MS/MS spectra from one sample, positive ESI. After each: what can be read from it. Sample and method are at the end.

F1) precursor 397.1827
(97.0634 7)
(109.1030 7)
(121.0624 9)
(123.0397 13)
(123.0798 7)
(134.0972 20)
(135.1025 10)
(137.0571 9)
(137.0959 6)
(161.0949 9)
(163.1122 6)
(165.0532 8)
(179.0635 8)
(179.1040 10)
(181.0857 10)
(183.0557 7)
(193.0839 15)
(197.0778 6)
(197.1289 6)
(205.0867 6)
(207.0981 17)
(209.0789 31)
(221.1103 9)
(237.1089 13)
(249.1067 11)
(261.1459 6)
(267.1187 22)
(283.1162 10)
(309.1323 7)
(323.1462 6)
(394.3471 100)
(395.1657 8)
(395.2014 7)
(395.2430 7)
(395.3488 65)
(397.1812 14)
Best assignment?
Best ion formula, uncertain: C18H30NaO8+. A better scan would help confirm this. Much of the strong signal is not assigned to this ion. RT 439 s.

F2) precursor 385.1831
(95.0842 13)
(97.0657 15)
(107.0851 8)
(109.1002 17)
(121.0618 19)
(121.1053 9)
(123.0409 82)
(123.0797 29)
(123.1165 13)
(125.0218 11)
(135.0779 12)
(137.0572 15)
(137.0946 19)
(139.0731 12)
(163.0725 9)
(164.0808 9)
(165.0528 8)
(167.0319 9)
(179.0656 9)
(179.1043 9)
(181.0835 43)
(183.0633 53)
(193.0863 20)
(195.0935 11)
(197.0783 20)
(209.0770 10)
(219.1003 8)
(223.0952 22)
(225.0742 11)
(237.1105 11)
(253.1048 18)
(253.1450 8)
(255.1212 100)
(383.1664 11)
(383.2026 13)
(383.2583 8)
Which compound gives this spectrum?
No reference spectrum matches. No confident formula. Fragments with one fitting formula: 123.1165 C9H15+, 109.1002 C8H13+, 107.0851 C8H11+. RT 429 s.

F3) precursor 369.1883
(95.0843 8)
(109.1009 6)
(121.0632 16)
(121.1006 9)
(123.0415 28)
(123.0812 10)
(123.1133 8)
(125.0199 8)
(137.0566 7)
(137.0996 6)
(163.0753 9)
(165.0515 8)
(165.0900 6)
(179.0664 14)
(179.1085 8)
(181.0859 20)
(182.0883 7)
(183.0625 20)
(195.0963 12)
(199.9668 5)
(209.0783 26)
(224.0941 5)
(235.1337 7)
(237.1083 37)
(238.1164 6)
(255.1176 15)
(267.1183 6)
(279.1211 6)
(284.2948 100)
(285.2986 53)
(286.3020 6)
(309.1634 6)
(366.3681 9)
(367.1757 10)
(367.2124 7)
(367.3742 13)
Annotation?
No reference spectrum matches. No confident formula. Fragments with one fitting formula: 121.1006 C9H13+, 109.1009 C8H13+. RT 431 s.

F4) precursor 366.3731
(88.0747 2)
(102.0908 3)
(116.1073 1)
(179.0690 1)
(237.1084 2)
(284.2947 100) (C18H38NO+)
(285.2979 21)
(286.3019 2)
(366.3733 23) (C24H48NO+ (precursor))
What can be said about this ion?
[M+H]+ of C24H47NO; probably N-cyclohexyloctadecanamide, CCCCCCCCCCCCCCCCCC(=O)NC1CCCCC1 or a near isomer. RT 429 s.
Ranked candidates for C24H47NO [M+H]+: N-cyclohexyloctadecanamide, CCCCCCCCCCCCCCCCCC(=O)NC1CCCCC1 0.78; not listed 0.22

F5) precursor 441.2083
(121.0593 18)
(122.0970 36)
(123.0413 100)
(137.0570 68) (C6H10NaO2+)
(139.0727 16) (C6H12NaO2+)
(165.0502 21)
(169.0484 17) (C8H9O4+)
(177.0875 42) (C9H14NaO2+)
(179.0663 26) (C8H12NaO3+)
(179.1043 20) (C9H16NaO2+)
(181.0836 63) (C8H14NaO3+)
(183.0604 35)
(193.0838 48)
(195.0988 35) (C9H16NaO3+)
(197.0781 52) (C8H14NaO4+)
(209.0777 82) (C9H14NaO4+)
(221.1194 16)
(223.0968 30)
(235.1294 38) (C12H20NaO3+)
(237.1093 72) (C11H18NaO4+)
(237.1429 31)
(239.0878 32) (C10H16NaO5+)
(251.0887 16) (C11H16NaO5+)
(251.1225 50)
(253.1035 19) (C11H18NaO5+)
(253.1375 18)
(255.1201 52) (C11H20NaO5+)
(267.1173 25)
(279.1160 21)
(295.1514 37) (C14H24NaO5+)
(309.1642 20)
(311.1455 41) (C14H24NaO6+)
(365.1556 18) (C17H26NaO7+)
(381.1914 17)
(439.2037 23)
(439.2345 37)
What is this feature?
C20H34NaO9+; most likely C20H34O9 as [M+Na]+. No structure assigned. A better scan would help confirm this. RT 470 s.

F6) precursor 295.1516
(93.0698 6) (C7H9+)
(95.0881 5)
(97.0644 6) (C6H9O+)
(107.0681 5)
(107.0847 7) (C8H11+)
(121.0851 15) (C5H13O3+)
(122.0933 8)
(123.0415 19)
(123.0812 7)
(125.0798 8)
(136.0770 5)
(137.0590 9) (C8H9O2+)
(137.0975 6)
(163.0719 6) (C8H12NaO2+)
(167.0908 10) (C6H15O5+)
(177.0882 12) (C9H14NaO2+)
(177.1247 6) (C10H18NaO+)
(178.1226 5)
(179.0672 100) (C8H12NaO3+)
(179.0949 10)
(181.0831 20) (C8H14NaO3+)
(195.0953 19)
(205.0840 10)
(207.0995 10)
(219.1034 8)
(221.0791 13)
(221.1100 6)
(223.0981 6)
(235.0954 12)
(235.1322 32) (C14H19O3+)
(236.1350 5)
(237.1115 80)
(238.1115 9)
(293.1341 22)
(293.1721 17)
(295.1507 35) (C14H24NaO5+ (precursor))
Which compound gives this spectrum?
C14H24NaO5+; most likely C14H24O5 as [M+Na]+. No structure assigned. A better scan would help confirm this. RT 466 s.

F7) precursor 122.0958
(77.0388 4) (C6H5+)
(79.0543 16) (C6H7+)
(80.0501 2) (C5H6N+)
(80.0643 2)
(81.0562 2)
(81.0695 1) (C6H9+)
(92.0507 3)
(94.0639 4) (C6H8N+)
(95.0455 1)
(105.0442 12)
(106.0646 28) (C7H8N+)
(107.0713 23)
(108.0766 3)
(120.0792 9)
(122.0961 100) (C8H12N+ (precursor))
Which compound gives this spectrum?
C8H12N+; most likely C8H11N as [M+H]+. No structure assigned. A better scan would help confirm this. RT 447 s.
Ranked candidates for C8H11N [M+H]+: 2,4,6-Trimethylpyridine, Cc1cc(C)nc(C)c1 0.24; 2,3,6-trimethylpyridine, Cc1ccc(C)c(C)n1 0.03; not listed 0.73

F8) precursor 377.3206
(69.0699 26) (C5H9+)
(81.0703 42) (C6H9+)
(83.0843 20) (C6H11+)
(95.0833 17)
(97.0642 19)
(107.0861 22) (C8H11+)
(109.0998 29) (C8H13+)
(113.0584 20)
(117.0690 16) (C9H9+)
(122.0951 17)
(123.0802 16)
(123.1165 16) (C9H15+)
(143.0856 20) (C11H11+)
(155.0832 23)
(157.1007 63) (C12H13+)
(169.1001 23) (C13H13+)
(173.1323 22) (C13H17+)
(183.1165 58) (C14H15+)
(185.1318 16) (C14H17+)
(195.1177 21)
(197.1312 17) (C15H17+)
(199.1492 38)
(209.0803 16)
(211.1463 32)
(213.1637 15) (C16H21+)
(223.0940 15)
(225.1647 29)
(237.1635 48) (C18H21+)
(238.1696 19)
(251.1796 72) (C19H23+)
(252.1871 100) (C19H24+•)
(253.1933 61) (C19H25+)
(307.2426 17)
(317.2136 16)
(375.2533 30)
(377.3151 39) (C28H41+ (precursor))
What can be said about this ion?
Best ion formula, uncertain: C28H41+. RT 438 s.
Ranked candidates: CC(C)C(C)C=CC(C)C1CC=C2C3=C(CCC21C)C1(C)CCC(O)CC1=CC3 as [M+H-H2O]+ 0.08; CC(C)C(C)C=CC(C)C1CCC2C3=CC=C4C=CCCC4(C)C3=CCC21C as [M+H]+ 0.07; not listed 0.85

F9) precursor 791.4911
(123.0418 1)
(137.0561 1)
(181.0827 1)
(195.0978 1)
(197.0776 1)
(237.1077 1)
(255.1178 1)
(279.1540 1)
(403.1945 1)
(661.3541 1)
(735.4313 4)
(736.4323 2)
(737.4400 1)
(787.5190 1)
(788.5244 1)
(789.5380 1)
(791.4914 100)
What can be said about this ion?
Best ion formula, uncertain: C42H72NaO12+. A better scan would help confirm this. RT 428 s.

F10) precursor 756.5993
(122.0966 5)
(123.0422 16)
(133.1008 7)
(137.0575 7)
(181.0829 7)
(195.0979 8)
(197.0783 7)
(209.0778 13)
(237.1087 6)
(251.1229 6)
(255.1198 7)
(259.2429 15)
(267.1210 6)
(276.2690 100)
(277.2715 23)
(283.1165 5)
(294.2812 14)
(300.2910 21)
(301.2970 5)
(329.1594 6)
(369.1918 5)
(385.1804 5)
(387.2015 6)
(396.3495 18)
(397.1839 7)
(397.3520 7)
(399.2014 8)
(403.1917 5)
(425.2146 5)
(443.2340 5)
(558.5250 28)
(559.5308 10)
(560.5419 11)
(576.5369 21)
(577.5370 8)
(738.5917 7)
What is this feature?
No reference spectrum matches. No confident formula. Fragments with one fitting formula: 133.1008 C10H13+, 122.0966 C8H12N+. RT 459 s.

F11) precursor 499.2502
(122.0957 37)
(123.0421 100)
(123.0786 34)
(137.0578 67) (C6H10NaO2+)
(163.0721 23) (C8H12NaO2+)
(177.0876 28) (C9H14NaO2+)
(179.1029 38) (C9H16NaO2+)
(181.0819 54) (C8H14NaO3+)
(183.0629 19) (C7H12NaO4+)
(193.0838 34) (C9H14NaO3+)
(195.0989 72) (C9H16NaO3+)
(197.0789 32)
(209.0775 26) (C9H14NaO4+)
(221.1135 33) (C11H18NaO3+)
(223.0947 59)
(235.1275 25)
(237.1096 71) (C11H18NaO4+)
(238.1143 17)
(239.0864 22)
(239.1264 23) (C13H19O4+)
(251.1244 29) (C12H20NaO4+)
(253.1056 24) (C13H17O5+)
(253.1406 38) (C12H22NaO4+)
(255.1207 62) (C13H19O5+)
(265.1031 18) (C12H18NaO5+)
(267.1200 29) (C12H20NaO5+)
(279.1192 26) (C13H20NaO5+)
(293.1357 27) (C14H22NaO5+)
(293.1742 19) (C17H25O4+)
(295.1524 36) (C16H23O5+)
(309.1338 23)
(311.1468 19)
(496.4885 17)
(497.2320 33)
(497.2708 21)
(499.2519 28) (C23H40NaO10+ (precursor))
What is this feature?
Best ion formula, uncertain: C23H40NaO10+. RT 430 s.

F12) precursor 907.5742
(80.0251 2) (C5H4O+•)
(123.0401 6)
(137.0568 7) (C6H10NaO2+)
(153.0511 3) (C6H10NaO3+)
(195.0987 5) (C9H16NaO3+)
(197.0762 5)
(209.0793 3) (C11H13O4+)
(211.0929 4) (C9H16NaO4+)
(237.1117 3) (C13H17O4+)
(239.1239 2) (C11H20NaO4+)
(255.1160 4) (C20H15+)
(267.1232 3)
(271.1066 3)
(283.1153 2) (C12H20NaO6+)
(293.1345 2) (C14H22NaO5+)
(295.1507 3) (C14H24NaO5+)
(309.1759 2)
(329.1586 2) (C16H25O7+)
(357.1439 2)
(385.1845 2) (C19H29O8+)
(413.1803 2) (C20H29O9+)
(415.1881 2)
(441.2083 2) (C20H34NaO9+)
(459.2219 4) (C22H35O10+)
(461.2333 2) (C20H38NaO10+)
(469.2007 2)
(471.2218 4) (C23H35O10+)
(473.2385 2) (C23H37O10+)
(475.2192 2)
(485.2365 2) (C24H37O10+)
(491.2532 2)
(517.2704 2)
(851.5122 3) (C44H76NaO14+)
(905.5556 10)
(905.6796 2)
(907.5756 100) (C48H84NaO14+ (precursor))
Annotation?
Best ion formula, uncertain: C48H84NaO14+. RT 446 s.
Ranked candidates for C48H84O14 [M+Na]+: Alborixin, CCC1OC(C2(C)CC(C)C(O)(C3(C)CCC(C(O)C4(O)OC(CC5(O)OC(C(C)C(O)CC6OC(C(C)C(=O)O)C(C)CC6C)CCC5C)C(C)CC4C)O3)O2)CCC1(C)O 0.38; CCC1OC(C2(C)CC(C)C(O)(C3(C)CCC(C(OC)C4(O)OC(CC5(O)OC(C(C)C(O)CC6CCC(C)C(C(C)C(=O)O)O6)CCC5C)C(C)CC4C)O3)O2)CCC1(C)O 0.20; not listed 0.42

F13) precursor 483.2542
(97.0636 24) (C6H9O+)
(121.0612 34) (C6H10NaO+)
(122.0956 100)
(123.0416 90)
(123.0801 23)
(123.1002 29)
(137.0552 21)
(163.0730 27) (C8H12NaO2+)
(165.0534 22) (C9H9O3+)
(177.0871 28) (C9H14NaO2+)
(179.0686 41)
(179.1037 24) (C9H16NaO2+)
(181.0836 62) (C8H14NaO3+)
(183.0646 22) (C9H11O4+)
(193.0841 23)
(195.0998 38)
(197.0770 22) (C8H14NaO4+)
(205.0814 21)
(207.0972 21)
(209.0789 53)
(223.0915 29)
(235.1302 22) (C12H20NaO3+)
(237.1102 53)
(251.1262 42) (C14H19O4+)
(253.1030 26) (C11H18NaO5+)
(253.1409 22) (C12H22NaO4+)
(255.1198 56) (C11H20NaO5+)
(267.1184 20) (C12H20NaO5+)
(279.1212 20)
(293.1354 24) (C14H22NaO5+)
(295.1527 45) (C16H23O5+)
(351.1783 20)
(353.1857 20)
(481.2419 28)
(481.2771 35)
(483.2560 38) (C23H40NaO9+ (precursor))
Annotation?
Best ion formula, uncertain: C23H40NaO9+. A better scan would help confirm this. RT 433 s.

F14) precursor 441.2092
(95.0829 18)
(109.1011 11) (C8H13+)
(113.0605 11)
(119.0854 10) (C9H11+)
(121.0615 46) (C6H10NaO+)
(122.0933 14)
(123.0409 100)
(123.0805 25)
(124.0467 15)
(137.0563 46) (C6H10NaO2+)
(163.0728 13) (C8H12NaO2+)
(165.0527 22)
(179.0672 15) (C8H12NaO3+)
(179.1027 21) (C9H16NaO2+)
(181.0833 46) (C8H14NaO3+)
(183.0626 14) (C7H12NaO4+)
(191.0680 10) (C9H12NaO3+)
(193.0839 14)
(195.0985 33) (C9H16NaO3+)
(197.0782 30) (C8H14NaO4+)
(209.0782 30) (C9H14NaO4+)
(211.0945 12)
(223.0924 32) (C10H16NaO4+)
(235.1292 21) (C12H20NaO3+)
(237.1104 46) (C13H17O4+)
(237.1470 23) (C14H21O3+)
(239.0900 21) (C12H15O5+)
(251.1221 29)
(253.1045 24) (C11H18NaO5+)
(254.1114 11)
(255.1208 47) (C13H19O5+)
(267.1194 18) (C12H20NaO5+)
(269.1360 10) (C12H22NaO5+)
(309.1644 21)
(311.1451 32) (C14H24NaO6+)
(439.2311 21)
Best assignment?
C20H34NaO9+; most likely C20H34O9 as [M+Na]+. No structure assigned. A better scan would help confirm this. RT 429 s.

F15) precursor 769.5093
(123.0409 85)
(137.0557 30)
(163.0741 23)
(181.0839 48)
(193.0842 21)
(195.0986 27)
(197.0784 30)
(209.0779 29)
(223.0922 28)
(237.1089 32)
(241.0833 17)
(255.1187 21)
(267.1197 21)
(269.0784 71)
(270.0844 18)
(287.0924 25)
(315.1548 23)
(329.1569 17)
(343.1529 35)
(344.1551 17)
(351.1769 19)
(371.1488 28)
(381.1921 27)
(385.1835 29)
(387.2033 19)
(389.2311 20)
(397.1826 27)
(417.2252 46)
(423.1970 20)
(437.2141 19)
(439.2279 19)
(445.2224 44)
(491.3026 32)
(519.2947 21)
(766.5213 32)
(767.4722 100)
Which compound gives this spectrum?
Best ion formula, uncertain: C42H73O12+. Another ion of the same compound would help confirm this. RT 431 s.

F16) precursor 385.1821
(80.0215 7)
(121.0625 29) (C6H10NaO+)
(123.0409 41)
(123.0791 8)
(123.1160 4) (C9H15+)
(124.0428 9)
(125.0204 10) (C4H6NaO3+)
(137.0555 21)
(138.0645 7)
(138.0924 5)
(151.0688 4)
(163.0736 5)
(164.0794 6)
(165.0485 6)
(179.0678 16) (C8H12NaO3+)
(179.1028 10) (C9H16NaO2+)
(181.0828 30) (C8H14NaO3+)
(183.0610 25)
(193.0808 5)
(195.0998 12)
(197.0805 19) (C10H13O4+)
(197.1139 4)
(225.0744 12)
(235.1280 7)
(237.1110 10)
(251.1288 5)
(253.1019 11)
(253.1400 8) (C12H22NaO4+)
(255.1191 100) (C11H20NaO5+)
(256.1213 16)
(295.1476 5)
(311.1493 8)
(383.1688 5)
(383.2085 7)
(383.2499 5)
(385.1804 15) (C17H30NaO8+ (precursor))
Best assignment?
Best ion formula, uncertain: C17H30NaO8+. RT 470 s.

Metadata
Species: Acrophialophora levis
MS platform: impact HD
Preparation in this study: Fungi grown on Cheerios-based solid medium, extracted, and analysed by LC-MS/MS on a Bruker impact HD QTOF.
Material: fungal culture extract
Medium: Cheerios-based medium
Project: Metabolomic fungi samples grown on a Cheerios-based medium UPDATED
